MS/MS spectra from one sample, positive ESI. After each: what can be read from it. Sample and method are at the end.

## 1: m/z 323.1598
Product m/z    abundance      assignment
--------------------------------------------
70.0655        10             C4H8N+
121.0649       6              C8H9O+
144.0810       100            C10H10N+
145.0843       10
174.0761       8              C7H12NO4+
181.0610       14             C8H9N2O3+
185.1074       7              C12H13N2+
199.0714       19             C8H11N2O4+
206.1178       19             C12H16NO2+
258.1132       5              C15H16NO3+ (CH7NO2 lost)
276.1234       13             C15H18NO4+ (CH5NO lost)
288.1233       12             C16H18NO4+ (H2O + NH3 lost)
305.1499       19             C16H21N2O4+ (H2O lost)
323.1609       14             C16H23N2O5+ precursor
Identity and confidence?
Ion C16H23N2O5+, likely [M+H]+ of C16H22N2O5; structure open. RT 110 s.
Ranked candidates for C16H22N2O5 [M+H]+: 7% OCC1OC(O)C(NCCc2c[nH]c3ccccc23)C(O)C1O (in silico) | 6% NCCc1cn(C2OC(CO)C(O)C(O)C2O)c2ccccc12 | 3% OCC1OC(NCCc2c[nH]c3ccccc23)C(O)C(O)C1O (in silico) | 84% something else

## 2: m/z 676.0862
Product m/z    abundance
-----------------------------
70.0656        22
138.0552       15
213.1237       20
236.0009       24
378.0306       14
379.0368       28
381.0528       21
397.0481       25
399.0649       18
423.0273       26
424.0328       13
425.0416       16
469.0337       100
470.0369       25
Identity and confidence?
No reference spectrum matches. Formula: undetermined. By mass alone: 138.0552 C7H8NO2+, 70.0656 C4H8N+. Commonly read as 70.0656 (proline immonium), though other structures fit. RT 114 s.

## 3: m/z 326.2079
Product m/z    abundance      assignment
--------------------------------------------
70.0655        100            C4H8N+
72.0811        8              C4H10N+
86.0966        32             C5H12N+
98.0602        5              C5H8NO+
116.0707       43             C5H10NO2+
126.0551       12             C6H8NO2+
178.0865       5              C10H12NO2+
183.1493       41             C10H19N2O+
185.1649       13             C10H21N2O+
211.1443       34             C11H19N2O2+
213.1236       82             C10H17N2O3+
213.1598       6              C11H21N2O2+
214.1271       9
326.2081       11             C16H28N3O4+ precursor
Which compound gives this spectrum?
Tentatively Ile-Pro-Pro, CCC(C)C(N)C(=O)N1CCCC1C(=O)N1CCCC1C(=O)O or a related isomer (C16H27N3O4, [M+H]+). RT 109 s.
Ranked candidates for C16H27N3O4 [M+H]+: 55% Ile-Pro-Pro, CCC(C)C(N)C(=O)N1CCCC1C(=O)N1CCCC1C(=O)O | 13% Leu-Pro-Pro, CC(C)CC(N)C(=O)N1CCCC1C(=O)N1CCCC1C(=O)O | 32% something else

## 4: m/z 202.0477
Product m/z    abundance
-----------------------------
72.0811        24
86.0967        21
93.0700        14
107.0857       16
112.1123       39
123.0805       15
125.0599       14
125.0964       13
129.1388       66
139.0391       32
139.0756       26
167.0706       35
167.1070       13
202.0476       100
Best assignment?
Tentative composition C9H9NNaO3+. Another ion of the same compound would help confirm this. Much of the strong signal is not assigned to this ion. RT 104 s.

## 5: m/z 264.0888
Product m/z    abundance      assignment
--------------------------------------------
70.0654        6              C4H8N+
75.0266        49
107.0493       11             C7H7O+
111.0442       10             C6H7O2+
113.9640       7
122.0713       5
154.0864       11
162.0551       100            C9H8NO2+
163.0584       8
180.0658       7              C9H10NO3+ (C4H4O2 lost)
190.0498       6              C10H8NO3+ (C3H6O2 lost)
241.0288       13
259.0394       12
264.0862       8              C13H14NO5+ precursor
What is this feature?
Tentative composition C13H14NO5+. RT 105 s.

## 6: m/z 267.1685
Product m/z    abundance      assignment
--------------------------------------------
72.0811        9              C4H10N+
84.0810        23             C5H10N+
87.0442        22             C4H7O2+
105.0336       51             C7H5O+
105.0702       9              C8H9+
110.0601       9              C6H8NO+
110.0715       18
124.0760       20             C7H10NO+
154.0840       39             C6H13NNaO2+
163.0756       38
205.0973       37
221.1290       11
249.1098       9
267.1683       100            C12H24N2NaO3+ precursor
What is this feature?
Tentatively Leucylleucine, CC(C)CC(N)C(=O)NC(CC(C)C)C(=O)O or a related isomer (C12H24N2O3, [M+Na]+). Class: Carboxylic acids and derivatives. Another ion of the same compound would help confirm this. RT 100 s.

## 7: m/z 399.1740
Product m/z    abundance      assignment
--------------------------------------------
70.0655        48             C4H8N+
72.0811        12             C4H10N+
86.0966        21             C5H12N+
116.0709       16             C5H10NO2+
140.0706       6              C7H10NO2+
182.0812       7              C9H12NO3+
187.1081       42             C8H15N2O3+
188.1122       6
224.0895       6              C9H15NNaO4+
242.0630       6              C8H13NNaO6+
286.0898       100            C10H17NNaO7+
287.0919       13
356.1274       6
399.1743       71             C16H28N2NaO8+ precursor
What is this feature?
Ion C16H28N2NaO8+, likely [M+Na]+ of C16H28N2O8; structure open. Another ion of the same compound would help confirm this. RT 100 s.

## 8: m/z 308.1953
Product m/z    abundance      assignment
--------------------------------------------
72.0812        42             C4H10N+
86.0966        54             C5H12N+
107.0492       22             C7H7O+
133.1014       68             C10H13+
173.1327       68             C13H17+
183.1129       23             C9H15N2O2+
191.1432       42             C13H19O+
206.1178       87             C12H16NO2+
219.9694       60
236.0006       26
237.9800       34
279.9904       34
292.1544       40
308.1973       100            C16H26N3O3+ precursor
Best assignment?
Tentative composition C16H26N3O3+. RT 110 s.

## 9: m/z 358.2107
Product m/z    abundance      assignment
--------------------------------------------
70.0656        11             C4H8N+
84.0445        5              C4H6NO+
86.0966        11             C5H12N+
105.0336       16             C7H5O+
116.0708       29             C5H10NO2+
129.0659       5              C5H9N2O2+
163.0756       42             C10H11O2+
196.1445       14             C10H18N3O+
197.1285       13             C10H17N2O2+
211.1079       14             C10H15N2O3+
214.1550       10             C10H20N3O2+
224.1398       8              C11H18N3O2+
242.1497       4              C11H20N3O3+
358.2105       100            C18H29N3NaO3+ precursor
Which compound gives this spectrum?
Tentative composition C18H29N3NaO3+. Another ion of the same compound would help confirm this. RT 99 s.

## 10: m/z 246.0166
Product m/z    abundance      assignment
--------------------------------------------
79.0545        8              C6H7+
86.0966        7
97.0649        31
125.0599       100            C7H9O2+
201.0581       11
What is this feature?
Ion C10H9KNO4+, likely [M+K]+ of C10H9NO4; structure open. Another ion of the same compound would help confirm this. RT 111 s.

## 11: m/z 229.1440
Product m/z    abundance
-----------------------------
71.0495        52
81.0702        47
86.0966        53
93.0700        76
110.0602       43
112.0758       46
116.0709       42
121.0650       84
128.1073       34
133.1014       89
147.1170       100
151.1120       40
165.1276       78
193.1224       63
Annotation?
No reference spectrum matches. Formula: undetermined. Losses from the precursor: 2 H2O to 193.1224, CH2O2 + H2O to 165.1276. By mass alone: 165.1276 C11H17O+, 151.1120 C10H15O+, 93.0700 C7H9+, 86.0966 C5H12N+, 81.0702 C6H9+, 71.0495 C4H7O+. Commonly read as 86.0966 (leucine or isoleucine immonium), though other structures fit. RT 103 s.

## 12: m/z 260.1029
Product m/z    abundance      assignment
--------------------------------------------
70.0656        25             C4H8N+
84.0810        67             C5H10N+
86.0966        30
109.1014       26
120.0445       44             C7H6NO+
123.1172       35
141.0659       100            C6H9N2O2+
154.1227       53
183.0654       42
225.0759       37
226.1074       26
232.1082       45             C12H14N3O2+ (CO lost)
243.0867       31
260.1038       93             C13H14N3O3+ precursor
What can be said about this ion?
Composition C13H14N3O3+; not identified further. This scan alone may not settle the call. RT 101 s.

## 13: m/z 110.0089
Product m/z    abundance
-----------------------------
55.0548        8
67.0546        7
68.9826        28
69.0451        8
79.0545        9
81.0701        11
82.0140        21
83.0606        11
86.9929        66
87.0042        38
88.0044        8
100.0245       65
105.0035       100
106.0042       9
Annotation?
Likely magnesium adduct ion: MgC3H4NO2+. RT 95 s.

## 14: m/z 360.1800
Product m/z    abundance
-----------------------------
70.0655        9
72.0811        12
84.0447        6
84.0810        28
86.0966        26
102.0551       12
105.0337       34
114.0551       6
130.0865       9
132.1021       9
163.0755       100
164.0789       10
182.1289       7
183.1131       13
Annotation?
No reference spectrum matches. Ranked ion formulas (unconfirmed): C20H26NO5+ (score 0.16, explains 74%). By mass alone: 132.1021 C6H14NO2+, 130.0865 C6H12NO2+, 114.0551 C5H8NO2+, 102.0551 C4H8NO2+, 86.0966 C5H12N+, 84.0810 C5H10N+, 84.0447 C4H6NO+, 72.0811 C4H10N+, 70.0655 C4H8N+. Commonly read as 86.0966 (leucine or isoleucine immonium), 84.0810 (lysine or pipecolate immonium), though other structures fit. RT 109 s.

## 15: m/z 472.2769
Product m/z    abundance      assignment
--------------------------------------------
70.0655        69             C4H8N+
72.0812        7              C4H10N+
74.0604        10             C3H8NO+
86.0966        15             C5H12N+
116.0707       16             C5H10NO2+
213.1235       100            C10H17N2O3+
214.1269       13
215.1395       5              C10H19N2O3+
229.1549       29             C11H21N2O3+
294.1448       5              C14H20N3O4+
314.1712       5              C14H24N3O5+
Identity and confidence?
Ion C21H38N5O7+, likely [M+NH4]+ of C21H34N4O7; structure open. RT 99 s.

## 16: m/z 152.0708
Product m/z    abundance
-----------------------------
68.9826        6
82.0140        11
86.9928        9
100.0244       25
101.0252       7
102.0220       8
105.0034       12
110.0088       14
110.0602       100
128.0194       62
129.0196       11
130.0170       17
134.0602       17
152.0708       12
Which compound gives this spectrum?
Likely Acetaminophen, CC(=O)Nc1ccc(O)cc1 (C8H9NO2, [M+H]+). Much of the strong signal is not assigned to this ion. RT 97 s.

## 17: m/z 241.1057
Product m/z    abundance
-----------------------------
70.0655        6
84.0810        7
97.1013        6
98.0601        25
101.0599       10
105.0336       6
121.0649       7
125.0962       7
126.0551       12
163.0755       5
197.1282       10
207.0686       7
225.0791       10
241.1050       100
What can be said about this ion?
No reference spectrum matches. Formula: undetermined. By mass alone: 125.0962 C8H13O+, 121.0649 C8H9O+, 101.0599 C5H9O2+, 98.0601 C5H8NO+, 97.1013 C7H13+, 84.0810 C5H10N+, 70.0655 C4H8N+. Commonly read as 84.0810 (lysine or pipecolate immonium), 70.0655 (proline immonium), though other structures fit. RT 94 s.

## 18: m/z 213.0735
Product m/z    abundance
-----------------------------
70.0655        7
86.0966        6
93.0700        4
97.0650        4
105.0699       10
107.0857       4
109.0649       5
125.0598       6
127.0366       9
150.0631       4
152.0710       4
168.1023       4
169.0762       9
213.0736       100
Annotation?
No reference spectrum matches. Formula: undetermined. By mass alone: 97.0650 C6H9O+, 70.0655 C4H8N+. Commonly read as 70.0655 (proline immonium), though other structures fit. RT 116 s.

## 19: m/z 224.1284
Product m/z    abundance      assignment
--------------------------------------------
58.0657        13             C3H8N+
60.0813        7              C3H10N+
79.0546        10             C6H7+
93.0700        28             C7H9+
105.0337       20             C7H5O+
121.0650       23             C8H9O+
136.0759       22             C8H10NO+ (C4H8O2 lost)
147.0654       8
161.0600       20             C10H9O2+ (C2H9NO lost)
165.0549       32             C9H9O3+ (C3H9N lost)
179.0705       35             C10H11O3+ (C2H7N lost)
179.0816       9
207.0767       100
224.1285       78             C12H18NO3+ precursor
Which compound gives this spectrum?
Composition C12H18NO3+; not identified further. This scan alone may not settle the call. RT 102 s.

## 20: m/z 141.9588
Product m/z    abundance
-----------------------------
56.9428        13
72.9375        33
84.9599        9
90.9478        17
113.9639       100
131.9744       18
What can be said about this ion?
Reads as inorganic or metal-containing ion. RT 96 s.

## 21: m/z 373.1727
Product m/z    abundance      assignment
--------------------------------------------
72.0812        10             C4H10N+
84.0809        19             C5H10N+
86.0966        100            C5H12N+
105.0337       9              C7H5O+
116.0708       9              C5H10NO2+
132.1022       30             C6H14NO2+
143.0453       10             C5H7N2O3+
143.1182       19             C7H15N2O+
163.0756       9              C10H11O2+
185.0559       60             C7H9N2O4+
186.0593       7
189.1237       18             C8H17N2O3+
199.1805       10             C11H23N2O+
242.0774       16             C9H12N3O5+
What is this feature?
Tentative composition C15H25N4O7+. This spectrum alone may not be enough to confirm it. RT 95 s.

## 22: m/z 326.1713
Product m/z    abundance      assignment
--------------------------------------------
70.0655        34             C4H8N+
86.0966        14             C5H12N+
110.0715       13             C5H8N3+
111.0442       10             C6H7O2+
116.0708       16             C5H10NO2+
126.0551       9              C6H8NO2+
136.0759       18             C8H10NO+
162.0552       16             C9H8NO2+
183.1494       15             C10H19N2O+
211.1444       11             C11H19N2O2+
213.1236       22             C10H17N2O3+
280.1660       100            C14H22N3O3+ (CH2O2 lost)
281.1693       17
326.1715       88             C15H24N3O5+ precursor
Best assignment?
Ion C15H24N3O5+, likely [M+H]+ of C15H23N3O5; structure open. RT 114 s.

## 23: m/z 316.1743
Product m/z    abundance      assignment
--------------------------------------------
60.0813        15             C3H10N+
70.0656        19             C4H8N+
85.0286        82             C4H5O2+
86.0966        61             C5H12N+
105.0336       20             C7H5O+
109.0649       13             C7H9O+
116.0707       67             C5H10NO2+
137.0600       30             C8H9O2+
149.0600       100            C9H9O2+
150.0633       24
155.0705       31             C8H11O3+
173.1287       28
185.0560       15
316.1759       56             C15H26NO6+ precursor
Which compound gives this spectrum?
A weak lead: CAR 8:2;O2, C15H25NO6, [M+H]+. RT 93 s.

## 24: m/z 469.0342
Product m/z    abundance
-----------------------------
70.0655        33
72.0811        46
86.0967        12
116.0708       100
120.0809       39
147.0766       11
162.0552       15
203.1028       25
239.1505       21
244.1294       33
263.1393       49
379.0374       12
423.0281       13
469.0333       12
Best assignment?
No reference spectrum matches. Formula: undetermined. Losses from the precursor: CH2O2 to 423.0281. By mass alone: 147.0766 C5H11N2O3+, 120.0809 C8H10N+, 116.0708 C5H10NO2+, 86.0967 C5H12N+, 72.0811 C4H10N+, 70.0655 C4H8N+. Commonly read as 120.0809 (phenylalanine immonium), 70.0655 (proline immonium), though other structures fit. RT 112 s.

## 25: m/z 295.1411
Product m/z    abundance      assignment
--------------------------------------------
86.0966        8              C5H12N+
107.0493       7              C7H7O+
114.0915       11             C6H12NO+
120.0809       4              C8H10N+
131.1181       9              C6H15N2O+
206.1178       40             C12H16NO2+ (CH3N3O2 lost)
207.1213       6
237.1236       5              C12H17N2O3+ (CH2N2O lost)
260.1033       54             C13H14N3O3+ (H2O + NH3 lost)
261.1077       6
278.1139       100            C13H16N3O4+ (NH3 lost)
278.1751       21
279.1174       12
What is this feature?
Ion C13H19N4O4+, likely [M+NH4]+ of C13H15N3O4; structure open. This scan alone may not settle the call. RT 102 s.

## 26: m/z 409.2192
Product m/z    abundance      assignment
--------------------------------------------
70.0655        38             C4H8N+
74.0604        100            C3H8NO+
98.0601        18             C5H8NO+
99.0441        29             C5H7O2+
117.0548       44             C5H9O3+
132.1021       19             C6H14NO2+
136.0760       17             C8H10NO+
146.0813       43             C6H12NO3+
187.1443       18             C9H19N2O2+
215.1393       29             C10H19N2O3+
232.1183       17             C10H18NO5+
233.1498       52             C10H21N2O4+
250.1288       75             C10H20NO6+
409.2188       71             C17H33N2O9+ precursor
Annotation?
Tentative composition C17H33N2O9+. RT 107 s.

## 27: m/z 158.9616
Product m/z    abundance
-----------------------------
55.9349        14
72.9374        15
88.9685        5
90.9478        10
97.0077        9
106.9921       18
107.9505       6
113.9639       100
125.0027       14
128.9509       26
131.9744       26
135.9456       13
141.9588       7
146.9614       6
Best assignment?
Reads as inorganic or metal-containing ion. RT 96 s.

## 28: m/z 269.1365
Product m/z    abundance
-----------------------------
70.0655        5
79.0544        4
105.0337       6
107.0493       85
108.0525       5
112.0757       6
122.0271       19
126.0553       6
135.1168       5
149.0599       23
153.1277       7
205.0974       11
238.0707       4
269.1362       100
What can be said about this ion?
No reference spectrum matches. Formula: undetermined. By mass alone: 153.1277 C10H17O+, 135.1168 C10H15+, 112.0757 C6H10NO+, 107.0493 C7H7O+, 70.0655 C4H8N+. RT 103 s.

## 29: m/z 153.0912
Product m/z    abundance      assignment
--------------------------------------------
67.0546        29             C5H7+ (C4H6O2 lost)
93.0701        46             C7H9+ (C2H4O2 lost)
95.0492        30             C6H7O+ (C3H6O lost)
95.0605        48
95.0856        52             C7H11+ (C2H2O2 lost)
102.0221       35
107.0493       34             C7H7O+ (C2H6O lost)
107.0855       32             C8H11+ (CH2O2 lost)
109.1014       33             C8H13+ (CO2 lost)
111.0806       59             C7H11O+ (C2H2O lost)
113.9639       33
130.0170       100
135.0806       28             C9H11O+ (H2O lost)
153.0914       39             C9H13O2+ precursor
Identity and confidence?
Composition C9H13O2+; not identified further. RT 104 s.

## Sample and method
Species: Mus musculus
MS platform: Q Exactive
Preparation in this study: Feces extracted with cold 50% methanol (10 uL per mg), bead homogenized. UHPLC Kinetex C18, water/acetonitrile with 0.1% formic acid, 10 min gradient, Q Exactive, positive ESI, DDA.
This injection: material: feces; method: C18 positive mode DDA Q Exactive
Title: Maternal Infant Mouse Antibiotics
Accession: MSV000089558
